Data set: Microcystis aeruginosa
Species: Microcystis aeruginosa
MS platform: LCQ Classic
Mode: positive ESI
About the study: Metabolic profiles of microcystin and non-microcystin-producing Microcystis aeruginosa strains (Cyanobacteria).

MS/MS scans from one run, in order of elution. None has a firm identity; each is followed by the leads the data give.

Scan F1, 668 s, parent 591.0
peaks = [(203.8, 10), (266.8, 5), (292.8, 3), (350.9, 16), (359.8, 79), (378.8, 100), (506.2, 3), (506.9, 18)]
Reads as inorganic or metal-containing ion. Estimated probability 0.65.

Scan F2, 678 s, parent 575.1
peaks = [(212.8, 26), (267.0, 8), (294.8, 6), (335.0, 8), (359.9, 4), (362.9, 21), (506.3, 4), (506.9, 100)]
Reads as inorganic or metal-containing ion. Estimated probability 0.65.

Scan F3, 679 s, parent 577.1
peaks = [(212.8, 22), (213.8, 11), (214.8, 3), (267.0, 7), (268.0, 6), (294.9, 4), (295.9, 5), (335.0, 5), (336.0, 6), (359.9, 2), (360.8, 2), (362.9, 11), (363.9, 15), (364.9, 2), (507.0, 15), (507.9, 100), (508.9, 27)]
Reads as inorganic or metal-containing ion. Estimated probability 0.65.

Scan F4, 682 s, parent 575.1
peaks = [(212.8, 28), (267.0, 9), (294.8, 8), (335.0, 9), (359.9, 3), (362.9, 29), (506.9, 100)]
Reads as inorganic or metal-containing ion. Estimated probability 0.65.

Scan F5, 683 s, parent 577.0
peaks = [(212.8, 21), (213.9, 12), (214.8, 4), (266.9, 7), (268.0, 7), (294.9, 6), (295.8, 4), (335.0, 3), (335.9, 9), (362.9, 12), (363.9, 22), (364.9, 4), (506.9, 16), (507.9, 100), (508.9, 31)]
Reads as inorganic or metal-containing ion. Estimated probability 0.65.

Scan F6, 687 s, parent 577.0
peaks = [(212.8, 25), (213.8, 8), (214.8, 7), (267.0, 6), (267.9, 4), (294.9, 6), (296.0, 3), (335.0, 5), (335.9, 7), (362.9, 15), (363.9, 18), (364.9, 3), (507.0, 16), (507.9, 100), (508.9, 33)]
Reads as inorganic or metal-containing ion. Estimated probability 0.65.

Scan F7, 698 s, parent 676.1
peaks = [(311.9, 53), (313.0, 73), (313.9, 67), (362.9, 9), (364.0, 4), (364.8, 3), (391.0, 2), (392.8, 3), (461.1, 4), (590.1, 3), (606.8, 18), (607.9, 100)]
Reads as inorganic or metal-containing ion. Estimated probability 0.65.

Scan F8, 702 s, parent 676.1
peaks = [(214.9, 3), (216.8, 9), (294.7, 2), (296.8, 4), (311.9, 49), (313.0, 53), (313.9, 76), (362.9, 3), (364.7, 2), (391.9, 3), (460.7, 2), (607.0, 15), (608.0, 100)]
Reads as inorganic or metal-containing ion. Estimated probability 0.65.

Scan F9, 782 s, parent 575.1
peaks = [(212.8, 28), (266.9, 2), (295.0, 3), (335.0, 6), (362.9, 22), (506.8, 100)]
Reads as inorganic or metal-containing ion. Estimated probability 0.65.
